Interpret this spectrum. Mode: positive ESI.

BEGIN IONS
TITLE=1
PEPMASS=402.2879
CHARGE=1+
109.101 100 C8H13+
127.112 76 C8H15O+
209.154 61 C13H21O2+
95.086 52 C7H11+
151.112 42 C10H15O+
93.070 40 C7H9+
81.070 39 C6H9+
125.096 38
107.086 33 C8H11+
123.080 33
163.112 33 C11H15O+
99.081 30 C6H11O+
249.185 29
367.249 28 C21H35O5+ (H2O + NH3 lost)
119.086 27 C9H11+
121.101 27 C9H13+
97.101 26 C7H13+
133.101 26 C10H13+
71.086 25 C5H11+
85.065 25 C5H9O+
227.163 25 C13H23O3+
71.049 24 C4H7O+
97.065 24 C6H9O+
83.086 22 C6H11+
99.044 22 C5H7O2+
57.070 22 C4H9+
191.143 21 C13H19O+
67.055 21 C5H7+
END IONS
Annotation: Ion formula probably C21H40NO6+. This scan alone may not settle the call. Estimated probability 0.57. Elutes at 234 s.

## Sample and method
Source: Homo sapiens
Acquired on: Q Exactive
This injection: time: day 1; material: oral cavity swab; extract: ethanol-water (9:1); method: C18 reverse phase, positive ESI, Q Exactive
